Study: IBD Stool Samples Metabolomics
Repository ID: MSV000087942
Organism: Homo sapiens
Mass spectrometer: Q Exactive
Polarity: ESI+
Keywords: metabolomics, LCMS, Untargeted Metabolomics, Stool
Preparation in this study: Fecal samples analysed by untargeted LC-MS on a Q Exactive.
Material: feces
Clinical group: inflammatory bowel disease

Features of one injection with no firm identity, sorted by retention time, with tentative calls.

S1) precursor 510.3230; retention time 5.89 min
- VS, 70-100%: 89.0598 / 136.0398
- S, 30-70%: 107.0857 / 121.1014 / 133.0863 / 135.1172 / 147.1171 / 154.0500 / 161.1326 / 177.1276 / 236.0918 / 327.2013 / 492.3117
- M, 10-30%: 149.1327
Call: Ion formula probably C31H44NO5+. Confidence 0.78.
Ranked candidates for C31H45NO6 [M+H-H2O]+: CC(CCC(=O)Nc1ccc(O)c(C(=O)O)c1)C1CCC2C3C(O)CC4CC(O)CCC4(C)C3CCC12C, p=0.14; other, p=0.86
Annotated peaks: 107.0857: C8H11+; 121.1014: C9H13+; 135.1172: C10H15+; 136.0398: C7H6NO2+; 147.1171: C11H15+; 149.1327: C11H17+; 154.0500: C7H8NO3+; 161.1326: C12H17+; 177.1276: C12H17O+; 236.0918: C12H14NO4+; 492.3117: C31H42NO4+ (loss of H2O)

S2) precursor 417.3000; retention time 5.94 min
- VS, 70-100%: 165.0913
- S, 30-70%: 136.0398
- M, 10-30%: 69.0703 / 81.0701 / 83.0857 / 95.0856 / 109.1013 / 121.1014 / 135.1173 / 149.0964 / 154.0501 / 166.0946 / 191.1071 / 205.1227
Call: Likely formula C26H40O4 ([M+H]+, ion C26H41O4+). Confidence 0.82.
Ranked candidates for C26H40O4 [M+H]+: CC(=CCCCCC(C)C(=O)O)CCCC1(C)CCc2c(C)c(O)c(C)c(C)c2O1, p=0.08; CC(=CCCC(C)CCCC1(C)CCc2c(C)c(O)c(C)c(C)c2O1)CCC(=O)O (in silico), p=0.05; other, p=0.87
Annotated peaks: 69.0703: C5H9+; 81.0701: C6H9+; 83.0857: C6H11+; 95.0856: C7H11+; 109.1013: C8H13+; 121.1014: C9H13+; 135.1173: C10H15+; 149.0964: C10H13O+; 165.0913: C10H13O2+; 191.1071: C12H15O2+; 205.1227: C13H17O2+

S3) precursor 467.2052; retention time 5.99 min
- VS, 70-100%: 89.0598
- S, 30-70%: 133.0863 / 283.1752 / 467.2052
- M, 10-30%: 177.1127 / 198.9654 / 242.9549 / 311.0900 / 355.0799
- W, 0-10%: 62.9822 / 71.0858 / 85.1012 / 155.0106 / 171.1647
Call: Small ions: 133.0863 C6H13O3+, 89.0598 C4H9O2+. Possible markers: 133.0863 (polyethylene glycol unit), 89.0598 (polyethylene glycol unit).

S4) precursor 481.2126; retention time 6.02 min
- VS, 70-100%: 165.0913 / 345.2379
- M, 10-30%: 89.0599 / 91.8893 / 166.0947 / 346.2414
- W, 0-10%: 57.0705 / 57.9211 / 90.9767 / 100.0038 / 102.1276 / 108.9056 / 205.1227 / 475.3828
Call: Small ions: 165.0913 C10H13O2+, 102.1276 C6H16N+, 89.0599 C4H9O2+.

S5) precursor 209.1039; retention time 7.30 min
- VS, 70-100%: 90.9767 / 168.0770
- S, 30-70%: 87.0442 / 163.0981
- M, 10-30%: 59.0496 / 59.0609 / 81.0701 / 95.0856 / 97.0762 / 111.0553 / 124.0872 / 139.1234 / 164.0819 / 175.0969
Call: Ion formula probably C9H13N4O2+. Confidence 0.64.
Annotated peaks: 59.0496: C3H7O+ (loss of C6H6N4O); 59.0609: C2H7N2+ (loss of C7H6N2O2); 81.0701: C6H9+ (loss of C3H4N4O2); 87.0442: C4H7O2+ (loss of C5H6N4); 95.0856: C7H11+ (loss of C2H2N4O2); 97.0762: C5H9N2+ (loss of C4H4N2O2); 111.0553: C5H7N2O+ (loss of C4H6N2O); 124.0872: C6H10N3+ (loss of C3H3NO2); 163.0981: C8H11N4+ (loss of CH2O2); 164.0819: C8H10N3O+ (loss of CH3NO); 168.0770: C7H10N3O2+ (loss of C2H3N)

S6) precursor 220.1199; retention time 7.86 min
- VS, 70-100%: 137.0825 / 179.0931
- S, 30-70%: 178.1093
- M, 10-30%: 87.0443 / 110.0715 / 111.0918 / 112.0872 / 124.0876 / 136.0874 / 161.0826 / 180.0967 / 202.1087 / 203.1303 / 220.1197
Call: Ion formula probably C10H14N5O+. Confidence 0.69.
Annotated peaks: 110.0715: C5H8N3+ (loss of C5H6N2O); 111.0918: C6H11N2+ (loss of C4H3N3O); 112.0872: C5H10N3+ (loss of C5H4N2O); 124.0876: C6H10N3+ (loss of C4H4N2O); 136.0874: C7H10N3+ (loss of C3H4N2O); 137.0825: C6H9N4+ (loss of C4H5NO); 161.0826: C8H9N4+ (loss of C2H5NO); 178.1093: C8H12N5+ (loss of C2H2O); 179.0931: C8H11N4O+ (loss of C2H3N); 202.1087: C10H12N5+ (loss of H2O); 220.1197: C10H14N5O+ precursor

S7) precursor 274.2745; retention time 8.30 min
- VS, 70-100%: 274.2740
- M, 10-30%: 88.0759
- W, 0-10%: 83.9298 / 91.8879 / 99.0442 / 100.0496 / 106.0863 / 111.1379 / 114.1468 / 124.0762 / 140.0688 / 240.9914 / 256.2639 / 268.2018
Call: Ion formula C16H36NO2+; adduct and structure open.

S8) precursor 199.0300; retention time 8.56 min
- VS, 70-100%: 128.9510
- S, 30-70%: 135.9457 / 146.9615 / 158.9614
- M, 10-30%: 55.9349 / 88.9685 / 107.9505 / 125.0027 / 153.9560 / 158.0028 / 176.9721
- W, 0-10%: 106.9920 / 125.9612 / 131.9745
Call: Reads as inorganic or metal-containing ion. Confidence 0.80.
